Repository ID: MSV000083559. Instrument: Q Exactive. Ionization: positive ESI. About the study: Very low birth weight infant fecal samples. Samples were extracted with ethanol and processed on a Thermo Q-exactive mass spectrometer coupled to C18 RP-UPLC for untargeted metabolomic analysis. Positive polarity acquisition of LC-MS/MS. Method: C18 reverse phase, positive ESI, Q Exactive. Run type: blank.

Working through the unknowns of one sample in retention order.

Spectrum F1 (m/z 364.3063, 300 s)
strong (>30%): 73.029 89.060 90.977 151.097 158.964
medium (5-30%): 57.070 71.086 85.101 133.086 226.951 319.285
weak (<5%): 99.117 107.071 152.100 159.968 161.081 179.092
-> [M+NH4]+ of C19H38O5; a weak lead is 2-[2-(2-dodecoxyethoxy)ethoxy]ethyl formate, CCCCCCCCCCCCOCCOCCOCCOC=O or something close to it. Estimated probability 0.52.
Peak assignments: 57.070: C4H9+; 71.086: C5H11+; 73.029: C3H5O2+; 85.101: C6H13+; 107.071: C4H11O3+; 151.097: C6H15O4+; 179.092: C7H15O5+; 319.285: C18H39O4+ (CH3NO lost)
Ranked candidates for C19H38O5 [M+NH4]+: 2-[2-(2-dodecoxyethoxy)ethoxy]ethyl formate, CCCCCCCCCCCCOCCOCCOCCOC=O, p=0.52; CCCCCCCCCCCOC=COCCOCCOCCO (in silico), p=0.03; none of these, p=0.45

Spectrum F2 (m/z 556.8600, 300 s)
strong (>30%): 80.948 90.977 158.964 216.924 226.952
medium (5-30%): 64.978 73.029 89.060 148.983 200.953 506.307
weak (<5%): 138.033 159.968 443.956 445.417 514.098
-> Reads as inorganic or metal-containing ion. Estimated probability 0.80.

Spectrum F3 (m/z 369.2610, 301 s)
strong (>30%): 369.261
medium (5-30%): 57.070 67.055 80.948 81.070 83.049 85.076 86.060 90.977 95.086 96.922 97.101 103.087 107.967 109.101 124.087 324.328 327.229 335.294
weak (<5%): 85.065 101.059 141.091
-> The ion is C19H38NaO5+. Another ion of the same compound would help confirm this.

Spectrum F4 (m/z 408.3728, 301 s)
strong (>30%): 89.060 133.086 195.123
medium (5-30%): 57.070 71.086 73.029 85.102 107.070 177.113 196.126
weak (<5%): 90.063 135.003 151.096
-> Small ions: 107.070 C4H11O3+, 89.060 C4H9O2+, 85.102 C6H13+, 73.029 C3H5O2+, 71.086 C5H11+, 57.070 C4H9+.

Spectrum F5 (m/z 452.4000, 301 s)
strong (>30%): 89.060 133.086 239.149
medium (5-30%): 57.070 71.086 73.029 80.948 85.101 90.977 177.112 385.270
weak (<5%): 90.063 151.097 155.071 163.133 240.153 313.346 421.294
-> Small ions: 133.086 C6H13O3+, 89.060 C4H9O2+, 85.101 C6H13+, 73.029 C3H5O2+, 71.086 C5H11+, 57.070 C4H9+.

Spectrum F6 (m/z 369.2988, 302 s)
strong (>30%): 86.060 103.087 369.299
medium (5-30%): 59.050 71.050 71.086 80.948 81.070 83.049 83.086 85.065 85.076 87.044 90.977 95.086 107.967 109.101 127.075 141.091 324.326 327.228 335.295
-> Tentative composition C22H41O4+. A better scan would help confirm this.

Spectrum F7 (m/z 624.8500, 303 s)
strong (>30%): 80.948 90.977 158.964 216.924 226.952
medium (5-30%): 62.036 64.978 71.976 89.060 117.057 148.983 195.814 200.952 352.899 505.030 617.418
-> Reads as inorganic or metal-containing ion. Estimated probability 0.80.

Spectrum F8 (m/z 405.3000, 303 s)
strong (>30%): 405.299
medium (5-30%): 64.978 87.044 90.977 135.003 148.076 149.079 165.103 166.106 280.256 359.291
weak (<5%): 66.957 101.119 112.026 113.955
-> Tentative composition C25H41O4+. A better scan would help confirm this.

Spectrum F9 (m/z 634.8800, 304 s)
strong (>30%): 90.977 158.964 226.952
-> Reads as inorganic or metal-containing ion. Estimated probability 0.80.

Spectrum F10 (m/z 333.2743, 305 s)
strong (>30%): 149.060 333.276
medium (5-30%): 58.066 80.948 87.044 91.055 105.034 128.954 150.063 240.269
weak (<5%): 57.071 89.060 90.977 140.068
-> Ranked ion formulas (unconfirmed): C17H37N2O4+ (score 0.39, explains 68%). Small ions: 91.055 C7H7+, 87.044 C4H7O2+, 58.066 C3H8N+.

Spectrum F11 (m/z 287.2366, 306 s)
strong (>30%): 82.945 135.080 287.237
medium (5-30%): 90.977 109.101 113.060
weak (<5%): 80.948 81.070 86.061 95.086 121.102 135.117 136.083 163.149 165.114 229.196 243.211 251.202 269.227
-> Likely formula C20H30O ([M+H]+, ion C20H31O+). Estimated probability 0.74.
Peak assignments: 81.070: C6H9+; 95.086: C7H11+; 109.101: C8H13+; 121.102: C9H13+; 135.080: C9H11O+; 135.117: C10H15+; 163.149: C12H19+; 229.196: C17H25+ (C3H6O lost); 243.211: C18H27+ (C2H4O lost); 269.227: C20H29+ (H2O lost); 287.237: precursor
Ranked candidates for C20H30O [M+H]+: CC1=CC23CCC4C(C)(C)CCCC4(C)C2CC1CC3=O, p=0.05; Ferruginol, CC(C)c1cc2c(cc1O)C1(C)CCCC(C)(C)C1CC2, p=0.05; none of these, p=0.90

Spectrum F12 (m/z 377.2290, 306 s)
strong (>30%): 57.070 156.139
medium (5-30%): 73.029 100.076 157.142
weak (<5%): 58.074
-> Tentative composition C29H29+. Possibly formed in the source. Estimated probability 0.83.
Peak assignments: 57.070: C4H9+

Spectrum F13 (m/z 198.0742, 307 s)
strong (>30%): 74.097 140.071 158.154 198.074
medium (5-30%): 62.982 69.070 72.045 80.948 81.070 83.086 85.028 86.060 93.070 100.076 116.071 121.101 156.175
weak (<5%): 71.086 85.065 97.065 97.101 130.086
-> Small ions: 116.071 C5H10NO2+, 93.070 C7H9+, 86.060 C4H8NO+, 85.028 C4H5O2+, 74.097 C4H12N+, 72.045 C3H6NO+, 69.070 C5H9+.

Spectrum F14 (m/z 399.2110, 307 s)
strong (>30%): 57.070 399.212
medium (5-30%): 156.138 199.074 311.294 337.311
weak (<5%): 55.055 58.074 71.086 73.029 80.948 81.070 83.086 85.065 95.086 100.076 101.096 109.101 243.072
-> Small ions: 95.086 C7H11+, 83.086 C6H11+, 81.070 C6H9+, 73.029 C3H5O2+, 71.086 C5H11+, 57.070 C4H9+, 55.055 C4H7+.

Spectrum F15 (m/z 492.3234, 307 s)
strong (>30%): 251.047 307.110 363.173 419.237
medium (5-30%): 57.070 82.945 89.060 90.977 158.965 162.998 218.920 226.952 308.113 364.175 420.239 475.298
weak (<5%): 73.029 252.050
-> Tentatively bis(2,4-ditert-butylphenyl) hydrogen phosphate, CC(C)(C)c1ccc(OP(=O)(O)Oc2ccc(C(C)(C)C)cc2C(C)(C)C)c(C(C)(C)C)c1 (C28H43O4P, [M+NH4]+). Likely class: Organic phosphoric acids and derivatives. Estimated probability 0.63.
Peak assignments: 57.070: C4H9+; 251.047: C12H12O4P+; 307.110: C16H20O4P+; 363.173: C20H28O4P+; 419.237: C24H36O4P+ (C4H11N lost); 475.298: C28H44O4P+ (NH3 lost)
Ranked candidates for C28H43O4P [M+NH4]+: bis(2,4-ditert-butylphenyl) hydrogen phosphate, CC(C)(C)c1ccc(OP(=O)(O)Oc2ccc(C(C)(C)C)cc2C(C)(C)C)c(C(C)(C)C)c1, p=0.63; bis(2,6-ditert-butylphenyl) hydrogen phosphate, CC(C)(C)c1cccc(C(C)(C)C)c1OP(=O)(O)Oc1c(C(C)(C)C)cccc1C(C)(C)C, p=0.04; bis(3,5-ditert-butylphenyl) hydrogen phosphate, CC(C)(C)c1cc(OP(=O)(O)Oc2cc(C(C)(C)C)cc(C(C)(C)C)c2)cc(C(C)(C)C)c1, p=0.03; none of these, p=0.30

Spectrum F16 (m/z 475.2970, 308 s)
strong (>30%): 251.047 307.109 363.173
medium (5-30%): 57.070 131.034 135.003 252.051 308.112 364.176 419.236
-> Likely formula C28H43O4P ([M+H]+, ion C28H44O4P+). Likely class: Organic phosphoric acids and derivatives. Estimated probability 0.89.
Peak assignments: 57.070: C4H9+; 251.047: C12H12O4P+; 307.109: C16H20O4P+; 363.173: C20H28O4P+; 419.236: C24H36O4P+ (C4H8 lost)
Ranked candidates for C28H43O4P [M+H]+: bis(2,4-ditert-butylphenyl) hydrogen phosphate, CC(C)(C)c1ccc(OP(=O)(O)Oc2ccc(C(C)(C)C)cc2C(C)(C)C)c(C(C)(C)C)c1, p=0.30; bis(2,6-ditert-butylphenyl) hydrogen phosphate, CC(C)(C)c1cccc(C(C)(C)C)c1OP(=O)(O)Oc1c(C(C)(C)C)cccc1C(C)(C)C, p=0.07; CC(C)(C)CC(C)(C)c1ccc(OP(=O)(O)Oc2ccc(C(C)(C)CC(C)(C)C)cc2)cc1, p=0.04; bis(3,5-ditert-butylphenyl) hydrogen phosphate, CC(C)(C)c1cc(OP(=O)(O)Oc2cc(C(C)(C)C)cc(C(C)(C)C)c2)cc(C(C)(C)C)c1, p=0.03; none of these, p=0.56

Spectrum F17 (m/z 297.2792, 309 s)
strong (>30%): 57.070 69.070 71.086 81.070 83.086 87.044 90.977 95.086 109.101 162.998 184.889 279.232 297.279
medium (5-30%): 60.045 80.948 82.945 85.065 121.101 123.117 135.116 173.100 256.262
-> Likely formula C19H36O2 ([M+H]+, ion C19H37O2+). Estimated probability 0.72.
Peak assignments: 57.070: C4H9+; 69.070: C5H9+; 71.086: C5H11+; 81.070: C6H9+; 83.086: C6H11+; 85.065: C5H9O+; 87.044: C4H7O2+; 95.086: C7H11+; 109.101: C8H13+; 121.101: C9H13+; 123.117: C9H15+; 135.116: C10H15+; 297.279: precursor

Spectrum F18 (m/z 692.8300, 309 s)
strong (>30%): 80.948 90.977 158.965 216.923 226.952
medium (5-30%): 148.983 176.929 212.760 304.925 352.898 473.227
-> Reads as inorganic or metal-containing ion. Estimated probability 0.80.

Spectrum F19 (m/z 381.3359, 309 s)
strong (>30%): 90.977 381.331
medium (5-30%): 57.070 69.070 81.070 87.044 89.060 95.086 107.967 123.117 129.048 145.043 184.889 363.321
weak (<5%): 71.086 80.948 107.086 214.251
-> Small ions: 123.117 C9H15+, 107.086 C8H11+, 95.086 C7H11+, 89.060 C4H9O2+, 87.044 C4H7O2+, 81.070 C6H9+, 71.086 C5H11+, 69.070 C5H9+, 57.070 C4H9+.

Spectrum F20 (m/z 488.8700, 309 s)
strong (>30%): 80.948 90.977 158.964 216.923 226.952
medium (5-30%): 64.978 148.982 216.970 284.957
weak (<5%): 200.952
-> Reads as inorganic or metal-containing ion. Estimated probability 0.80.

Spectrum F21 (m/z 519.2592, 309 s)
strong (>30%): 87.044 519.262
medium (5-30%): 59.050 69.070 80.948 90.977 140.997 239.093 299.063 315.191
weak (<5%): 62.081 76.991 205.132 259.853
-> Small ions: 87.044 C4H7O2+, 69.070 C5H9+, 59.050 C3H7O+.

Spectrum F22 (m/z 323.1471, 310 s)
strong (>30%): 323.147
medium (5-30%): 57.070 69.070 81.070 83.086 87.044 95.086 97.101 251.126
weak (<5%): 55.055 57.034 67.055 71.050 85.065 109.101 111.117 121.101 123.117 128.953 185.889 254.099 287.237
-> Tentative composition C15H24NaO6+. Estimated probability 0.63.
Peak assignments: 55.055: C4H7+; 57.034: C3H5O+; 57.070: C4H9+; 67.055: C5H7+; 69.070: C5H9+; 71.050: C4H7O+; 81.070: C6H9+; 83.086: C6H11+; 85.065: C5H9O+; 87.044: C4H7O2+; 95.086: C7H11+; 97.101: C7H13+; 109.101: C8H13+; 111.117: C8H15+; 121.101: C9H13+; 123.117: C9H15+; 251.126: C12H20NaO4+ (C3H4O2 lost); 323.147: precursor
